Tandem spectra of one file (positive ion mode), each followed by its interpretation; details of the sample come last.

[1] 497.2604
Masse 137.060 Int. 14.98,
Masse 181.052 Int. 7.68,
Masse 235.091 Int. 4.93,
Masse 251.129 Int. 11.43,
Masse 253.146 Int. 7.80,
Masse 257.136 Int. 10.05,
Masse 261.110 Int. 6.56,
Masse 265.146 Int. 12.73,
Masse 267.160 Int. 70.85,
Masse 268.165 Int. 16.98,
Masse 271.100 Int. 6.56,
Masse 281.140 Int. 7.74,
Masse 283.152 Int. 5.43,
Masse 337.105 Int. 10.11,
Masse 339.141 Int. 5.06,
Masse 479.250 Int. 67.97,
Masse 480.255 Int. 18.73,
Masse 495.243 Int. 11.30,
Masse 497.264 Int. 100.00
Ranked ion formulas (unconfirmed): C32H34FN2O2+ (100% of fragment height); C23H37N4O8+ (100% of fragment height). The first would be C32H33FN2O2 as [M+H]+. Under C32H34FN2O2+: peaks explained: 479.250 C32H32FN2O+, 339.141 C24H19O2+, 337.105 C24H14FO+, 283.152 C19H20FO+, 261.110 C19H14F+, 137.060 C8H9O2+. Neutral losses: H2O to 479.250. tR 3.1 min.

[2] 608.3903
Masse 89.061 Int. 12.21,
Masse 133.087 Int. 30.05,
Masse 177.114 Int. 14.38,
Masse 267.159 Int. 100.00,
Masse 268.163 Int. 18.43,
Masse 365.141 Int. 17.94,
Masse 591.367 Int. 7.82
[M+NH4]+ of C26H54O14; best candidate, uncertain: HO-PEG13-OH, OCCOCCOCCOCCOCCOCCOCCOCCOCCOCCOCCOCCOCCO. tR 3.4 min.
Chance of each structure for C26H54O14 [M+NH4]+: HO-PEG13-OH, OCCOCCOCCOCCOCCOCCOCCOCCOCCOCCOCCOCCOCCO (0.69) | not listed (0.31)
Peaks: 591.367 = C26H55O14+ | 267.159 = C15H23O4+ | 133.087 = C6H13O3+ | 89.061 = C4H9O2+

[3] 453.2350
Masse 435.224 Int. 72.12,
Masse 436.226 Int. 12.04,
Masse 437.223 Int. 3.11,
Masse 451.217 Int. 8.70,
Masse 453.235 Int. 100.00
C19H34N4NaO7+; most likely C19H34N4O7 as [M+Na]+. No structure assigned. This ion alone may not settle the call. tR 2.9 min.
Peaks: 453.235 = C19H34N4NaO7+ (precursor) | 435.224 = C19H32N4NaO6+

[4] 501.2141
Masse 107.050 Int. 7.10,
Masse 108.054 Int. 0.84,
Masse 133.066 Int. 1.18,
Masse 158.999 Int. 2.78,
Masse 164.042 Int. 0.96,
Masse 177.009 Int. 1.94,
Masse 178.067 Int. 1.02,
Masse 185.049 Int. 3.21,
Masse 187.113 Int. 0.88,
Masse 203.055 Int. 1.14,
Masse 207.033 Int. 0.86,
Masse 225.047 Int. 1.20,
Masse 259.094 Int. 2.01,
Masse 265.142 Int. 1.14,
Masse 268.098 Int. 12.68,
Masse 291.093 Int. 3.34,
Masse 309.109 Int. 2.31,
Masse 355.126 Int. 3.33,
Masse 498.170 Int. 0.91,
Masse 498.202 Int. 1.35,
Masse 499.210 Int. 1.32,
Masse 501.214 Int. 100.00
C25H34NaO9+; most likely C25H34O9 as [M+Na]+. No structure assigned. tR 3.6 min.

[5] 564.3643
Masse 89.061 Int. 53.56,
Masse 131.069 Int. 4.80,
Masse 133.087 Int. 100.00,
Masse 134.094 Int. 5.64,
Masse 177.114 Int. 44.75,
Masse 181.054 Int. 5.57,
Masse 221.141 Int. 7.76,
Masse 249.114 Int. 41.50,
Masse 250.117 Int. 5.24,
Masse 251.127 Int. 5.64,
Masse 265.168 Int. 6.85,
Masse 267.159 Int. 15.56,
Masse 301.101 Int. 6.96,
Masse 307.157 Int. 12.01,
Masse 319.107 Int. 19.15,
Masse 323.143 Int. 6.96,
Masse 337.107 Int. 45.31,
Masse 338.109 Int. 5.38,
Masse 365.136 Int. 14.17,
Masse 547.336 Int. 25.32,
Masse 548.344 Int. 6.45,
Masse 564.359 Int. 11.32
Likely dodecaethylene glycol, OCCOCCOCCOCCOCCOCCOCCOCCOCCOCCOCCOCCO (C24H50O13, [M+NH4]+). tR 3.3 min.
Chance of each structure for C24H50O13 [M+NH4]+: dodecaethylene glycol, OCCOCCOCCOCCOCCOCCOCCOCCOCCOCCOCCOCCO (0.75) | not listed (0.25)
Peaks: 564.359 = C24H54NO13+ (precursor) | 547.336 = C24H51O13+ | 267.159 = C15H23O4+ | 251.127 = C14H19O4+ | 249.114 = C14H17O4+ | 177.114 = C8H17O4+ | 133.087 = C6H13O3+ | 131.069 = C6H11O3+ | 89.061 = C4H9O2+

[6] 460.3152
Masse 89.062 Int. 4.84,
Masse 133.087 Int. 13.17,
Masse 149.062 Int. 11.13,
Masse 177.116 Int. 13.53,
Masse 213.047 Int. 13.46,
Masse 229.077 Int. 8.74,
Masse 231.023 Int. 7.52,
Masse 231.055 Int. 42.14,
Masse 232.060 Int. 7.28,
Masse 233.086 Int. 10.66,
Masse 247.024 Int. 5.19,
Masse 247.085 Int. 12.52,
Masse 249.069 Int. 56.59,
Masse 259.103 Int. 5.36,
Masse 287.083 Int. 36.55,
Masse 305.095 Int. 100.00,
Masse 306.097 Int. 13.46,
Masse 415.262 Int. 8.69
Best ion formula, uncertain: C20H46NO10+. A better scan would help confirm this. Some main peaks are unassigned, so the spectrum may be mixed. tR 3.0 min.

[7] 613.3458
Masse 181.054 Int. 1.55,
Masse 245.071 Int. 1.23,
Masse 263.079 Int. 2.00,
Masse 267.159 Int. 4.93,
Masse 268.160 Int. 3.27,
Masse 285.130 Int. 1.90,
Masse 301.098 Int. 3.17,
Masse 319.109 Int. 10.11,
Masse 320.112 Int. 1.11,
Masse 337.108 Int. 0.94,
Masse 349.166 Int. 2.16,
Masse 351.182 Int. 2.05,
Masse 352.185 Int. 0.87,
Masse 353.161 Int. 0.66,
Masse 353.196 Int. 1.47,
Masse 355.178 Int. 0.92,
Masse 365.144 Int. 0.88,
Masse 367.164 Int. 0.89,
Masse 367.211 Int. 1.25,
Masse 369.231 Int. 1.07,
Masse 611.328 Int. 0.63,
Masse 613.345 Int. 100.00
Best ion formula, uncertain: C26H54NaO14+. This ion alone may not settle the call. tR 3.4 min.

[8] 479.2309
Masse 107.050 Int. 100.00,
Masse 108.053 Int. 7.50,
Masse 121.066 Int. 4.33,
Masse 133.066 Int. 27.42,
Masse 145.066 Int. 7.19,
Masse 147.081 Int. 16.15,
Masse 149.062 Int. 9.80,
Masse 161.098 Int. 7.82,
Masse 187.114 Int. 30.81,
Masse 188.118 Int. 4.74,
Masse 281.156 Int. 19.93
Tentatively OCC1OC(OC(CCc2ccc(O)cc2)CC(O)CCc2ccc(O)cc2)C(O)C(O)C1O or a related isomer (C25H34O9, [M+H]+). tR 3.6 min.
Chance of each structure for C25H34O9 [M+H]+: OCC1OC(OC(CCc2ccc(O)cc2)CC(O)CCc2ccc(O)cc2)C(O)C(O)C1O (0.60) | OCC1OC(OC(CCCCc2ccc(O)c(O)c2)CCc2ccc(O)cc2)C(O)C(O)C1O (0.05) | not listed (0.35)
Peaks: 281.156 = C19H21O2+ | 187.114 = C13H15O+ | 149.062 = C9H9O2+ | 147.081 = C10H11O+ | 145.066 = C10H9O+ | 133.066 = C9H9O+ | 121.066 = C8H9O+ | 107.050 = C7H7O+

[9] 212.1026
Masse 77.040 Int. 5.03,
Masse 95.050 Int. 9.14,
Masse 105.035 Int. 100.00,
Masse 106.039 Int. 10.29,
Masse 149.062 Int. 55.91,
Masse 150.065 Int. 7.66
[M+H]+ of C11H14O4; best candidate, uncertain: 2-(2-Hydroxyethoxy)ethyl benzoate, O=C(OCCOCCO)c1ccccc1. What was isolated is the M+1 isotope of that ion. tR 3.7 min.

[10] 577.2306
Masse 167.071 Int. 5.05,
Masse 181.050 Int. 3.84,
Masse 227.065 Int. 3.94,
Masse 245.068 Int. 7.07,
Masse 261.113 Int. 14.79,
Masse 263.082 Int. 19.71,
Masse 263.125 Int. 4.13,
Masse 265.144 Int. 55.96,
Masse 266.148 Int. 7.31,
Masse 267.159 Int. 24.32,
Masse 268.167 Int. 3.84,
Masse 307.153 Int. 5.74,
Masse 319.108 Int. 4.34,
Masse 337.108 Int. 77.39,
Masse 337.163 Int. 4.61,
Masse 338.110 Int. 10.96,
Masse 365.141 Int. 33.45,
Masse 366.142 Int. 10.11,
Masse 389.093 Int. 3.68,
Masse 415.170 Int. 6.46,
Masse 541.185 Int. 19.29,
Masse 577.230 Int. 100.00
C27H38NaO12+; most likely C27H38O12 as [M+Na]+. No structure assigned. This ion alone may not settle the call. tR 3.5 min.
Peaks: 577.230 = C27H38NaO12+ (precursor) | 415.170 = C21H28NaO7+ | 245.068 = C10H13O7+ | 181.050 = C9H9O4+ | 167.071 = C9H11O3+

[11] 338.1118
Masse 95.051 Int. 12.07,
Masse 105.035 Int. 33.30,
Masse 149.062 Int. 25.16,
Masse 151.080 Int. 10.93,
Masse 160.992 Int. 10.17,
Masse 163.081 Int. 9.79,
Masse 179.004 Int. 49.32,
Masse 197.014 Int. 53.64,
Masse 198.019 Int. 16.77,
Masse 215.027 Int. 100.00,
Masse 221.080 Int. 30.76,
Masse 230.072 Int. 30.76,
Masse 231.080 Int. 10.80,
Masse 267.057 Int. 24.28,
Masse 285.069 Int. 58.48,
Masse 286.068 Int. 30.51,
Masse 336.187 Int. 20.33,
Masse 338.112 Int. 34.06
Best ion formula, uncertain: C18H18NaO5+. What was isolated is the M+1 isotope of that ion. tR 3.8 min.

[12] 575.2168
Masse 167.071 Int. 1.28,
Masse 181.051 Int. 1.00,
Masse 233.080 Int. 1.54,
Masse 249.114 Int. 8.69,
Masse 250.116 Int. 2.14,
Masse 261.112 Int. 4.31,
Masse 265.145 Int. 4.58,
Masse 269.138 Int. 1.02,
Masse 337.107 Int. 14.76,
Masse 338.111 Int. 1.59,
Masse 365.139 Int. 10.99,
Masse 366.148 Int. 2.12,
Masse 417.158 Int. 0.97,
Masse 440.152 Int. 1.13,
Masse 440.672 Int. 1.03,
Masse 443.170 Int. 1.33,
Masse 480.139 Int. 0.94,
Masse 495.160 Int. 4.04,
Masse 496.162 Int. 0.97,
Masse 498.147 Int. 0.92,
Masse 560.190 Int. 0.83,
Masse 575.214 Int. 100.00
Likely Lyoniside, COc1cc(C2c3c(cc(OC)c(O)c3OC)CC(CO)C2COC2OCC(O)C(O)C2O)cc(OC)c1O or a close isomer (C27H36O12, [M+Na]+). A better scan would help confirm this. tR 3.3 min.
Chance of each structure for C27H36O12 [M+Na]+: Lyoniside, COc1cc(C2c3c(cc(OC)c(O)c3OC)CC(CO)C2COC2OCC(O)C(O)C2O)cc(OC)c1O (0.21) | COc1cc(C2c3c(cc(OC)c(OC4OCC(O)C(O)C4O)c3OC)CC(CO)C2CO)cc(OC)c1O (0.04) | not listed (0.75)
Peaks: 575.214 = C27H36NaO12+ (precursor) | 417.158 = C22H25O8+ | 265.145 = C15H21O4+ | 249.114 = C14H17O4+ | 181.051 = C9H9O4+ | 167.071 = C9H11O3+

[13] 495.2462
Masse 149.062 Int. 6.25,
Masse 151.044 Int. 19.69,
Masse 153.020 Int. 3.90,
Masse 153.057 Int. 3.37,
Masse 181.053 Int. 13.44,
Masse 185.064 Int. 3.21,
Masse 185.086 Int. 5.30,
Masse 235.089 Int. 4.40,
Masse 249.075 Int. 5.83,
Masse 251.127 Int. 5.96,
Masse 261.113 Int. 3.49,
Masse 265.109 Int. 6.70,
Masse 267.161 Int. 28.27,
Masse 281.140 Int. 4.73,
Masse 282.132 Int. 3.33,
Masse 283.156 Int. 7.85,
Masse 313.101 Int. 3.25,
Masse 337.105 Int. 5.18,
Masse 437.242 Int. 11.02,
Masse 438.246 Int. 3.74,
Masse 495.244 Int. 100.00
Best ion formula, uncertain: C20H40NaO12+. A better scan would help confirm this. tR 3.2 min.
Peaks: 495.244 = C20H40NaO12+ (precursor) | 437.242 = C20H37O10+ | 267.161 = C15H23O4+ | 265.109 = C14H17O5+ | 185.064 = C5H13O7+ | 153.057 = C8H9O3+ | 153.020 = C7H5O4+ | 149.062 = C9H9O2+

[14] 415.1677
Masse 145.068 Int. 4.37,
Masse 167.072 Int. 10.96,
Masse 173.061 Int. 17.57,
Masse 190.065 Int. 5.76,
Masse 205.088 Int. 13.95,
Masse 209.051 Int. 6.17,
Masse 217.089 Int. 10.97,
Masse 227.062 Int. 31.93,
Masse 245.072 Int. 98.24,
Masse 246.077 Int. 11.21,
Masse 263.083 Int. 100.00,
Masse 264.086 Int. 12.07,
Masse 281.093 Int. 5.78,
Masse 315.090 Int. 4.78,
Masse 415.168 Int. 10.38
Likely metal adduct ion. tR 3.5 min.

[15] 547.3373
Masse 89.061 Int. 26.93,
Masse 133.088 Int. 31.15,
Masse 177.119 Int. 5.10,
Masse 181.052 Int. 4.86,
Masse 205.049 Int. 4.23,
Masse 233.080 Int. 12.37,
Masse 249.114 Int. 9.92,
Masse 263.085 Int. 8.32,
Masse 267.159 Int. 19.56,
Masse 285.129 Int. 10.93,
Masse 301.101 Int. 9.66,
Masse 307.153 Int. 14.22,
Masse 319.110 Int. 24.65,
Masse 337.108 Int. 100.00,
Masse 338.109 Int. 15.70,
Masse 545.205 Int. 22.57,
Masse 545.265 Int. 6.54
Ion formula C24H51O13+; adduct and structure open. Some main peaks are unassigned, so the spectrum may be mixed. tR 3.3 min.

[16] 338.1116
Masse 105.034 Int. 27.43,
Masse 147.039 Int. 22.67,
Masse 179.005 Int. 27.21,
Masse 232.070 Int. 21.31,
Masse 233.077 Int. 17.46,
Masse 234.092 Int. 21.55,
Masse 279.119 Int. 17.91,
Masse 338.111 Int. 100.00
[M+Na]+ of C18H18O5; best candidate, uncertain: Diethylene glycol dibenzoate, O=C(OCCOCCOC(=O)c1ccccc1)c1ccccc1. What was isolated is the M+1 isotope of that ion. tR 3.2 min.

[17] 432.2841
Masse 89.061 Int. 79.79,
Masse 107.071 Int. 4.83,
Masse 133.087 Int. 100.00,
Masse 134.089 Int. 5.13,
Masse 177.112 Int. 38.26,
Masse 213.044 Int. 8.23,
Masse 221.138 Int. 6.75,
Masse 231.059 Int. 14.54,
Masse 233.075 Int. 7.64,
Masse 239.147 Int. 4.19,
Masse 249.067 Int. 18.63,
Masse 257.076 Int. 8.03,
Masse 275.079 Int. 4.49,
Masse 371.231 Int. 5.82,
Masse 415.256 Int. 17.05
Likely Nonaethylene glycol, OCCOCCOCCOCCOCCOCCOCCOCCOCCO (C18H38O10, [M+NH4]+). tR 3.0 min.
Chance of each structure for C18H38O10 [M+NH4]+: Nonaethylene glycol, OCCOCCOCCOCCOCCOCCOCCOCCOCCO (0.89) | not listed (0.11)
Peaks: 415.256 = C18H39O10+ | 371.231 = C16H35O9+ | 239.147 = C10H23O6+ | 221.138 = C10H21O5+ | 177.112 = C8H17O4+ | 133.087 = C6H13O3+ | 107.071 = C4H11O3+ | 89.061 = C4H9O2+

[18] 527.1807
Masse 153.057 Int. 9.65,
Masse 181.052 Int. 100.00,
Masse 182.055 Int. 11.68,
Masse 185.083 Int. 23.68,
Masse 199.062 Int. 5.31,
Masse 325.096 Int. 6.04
Tentatively COc1cc(C(=O)OCC2OC(Oc3cc(OC)c(OC)c(OC)c3)C(O)C(O)C2O)cc(OC)c1O or a related isomer (C24H30O13, [M+H]+). tR 3.7 min.
Chance of each structure for C24H30O13 [M+H]+: COc1cc(C(=O)OCC2OC(Oc3cc(OC)c(OC)c(OC)c3)C(O)C(O)C2O)cc(OC)c1O (0.12) | COc1cc(OC)c(OC2OC(COC(=O)c3cc(OC)c(O)c(OC)c3)C(O)C(O)C2O)c(OC)c1 (in silico) (0.04) | not listed (0.84)
Peaks: 325.096 = C15H17O8+ | 199.062 = C9H11O5+ | 185.083 = C9H13O4+ | 181.052 = C9H9O4+ | 153.057 = C8H9O3+

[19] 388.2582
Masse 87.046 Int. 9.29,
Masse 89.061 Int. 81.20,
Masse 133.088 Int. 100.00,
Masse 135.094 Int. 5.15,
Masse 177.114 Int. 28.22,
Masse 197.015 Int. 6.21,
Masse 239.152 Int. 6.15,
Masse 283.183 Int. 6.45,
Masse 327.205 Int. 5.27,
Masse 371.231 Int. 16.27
Likely Octaethylene glycol, OCCOCCOCCOCCOCCOCCOCCOCCO (C16H34O9, [M+NH4]+). tR 2.8 min.
Chance of each structure for C16H34O9 [M+NH4]+: Octaethylene glycol, OCCOCCOCCOCCOCCOCCOCCOCCO (0.89) | not listed (0.11)
Peaks: 371.231 = C16H35O9+ | 327.205 = C14H31O8+ | 177.114 = C8H17O4+ | 133.088 = C6H13O3+ | 89.061 = C4H9O2+ | 87.046 = C4H7O2+

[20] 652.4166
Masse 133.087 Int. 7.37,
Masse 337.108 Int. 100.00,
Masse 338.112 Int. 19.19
Best ion formula, uncertain: C28H62NO15+. tR 3.5 min.

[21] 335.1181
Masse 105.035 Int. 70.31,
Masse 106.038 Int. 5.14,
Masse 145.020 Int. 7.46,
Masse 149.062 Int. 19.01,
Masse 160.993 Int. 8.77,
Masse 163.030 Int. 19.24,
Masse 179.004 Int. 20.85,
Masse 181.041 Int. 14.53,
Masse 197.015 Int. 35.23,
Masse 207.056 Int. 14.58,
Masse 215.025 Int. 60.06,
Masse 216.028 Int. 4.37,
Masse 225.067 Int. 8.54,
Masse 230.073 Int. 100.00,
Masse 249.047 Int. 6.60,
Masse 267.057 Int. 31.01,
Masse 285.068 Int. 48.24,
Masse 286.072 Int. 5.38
Ranked ion formulas (unconfirmed): C15H19N4O3S+ (97% of fragment height). Neutral losses: C5H8 to 267.057. tR 3.7 min.

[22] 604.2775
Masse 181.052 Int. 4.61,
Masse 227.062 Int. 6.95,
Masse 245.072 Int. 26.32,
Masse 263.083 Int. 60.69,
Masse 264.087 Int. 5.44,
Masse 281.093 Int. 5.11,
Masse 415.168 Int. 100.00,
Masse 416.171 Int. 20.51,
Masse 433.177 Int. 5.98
Best ion formula, uncertain: C30H39N5NaO7+. This ion alone may not settle the call. tR 3.6 min.

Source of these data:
Organism: Homo sapiens
Acquired on: maXis
Preparation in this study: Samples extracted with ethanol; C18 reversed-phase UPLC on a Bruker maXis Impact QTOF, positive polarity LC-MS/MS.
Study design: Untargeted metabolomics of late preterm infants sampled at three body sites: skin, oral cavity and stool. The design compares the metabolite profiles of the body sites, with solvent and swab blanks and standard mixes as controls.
Clinical group: healthy late preterm infant
Method: C18 RP-UPLC maXis Impact positive mode
Material: skin swab
Accession: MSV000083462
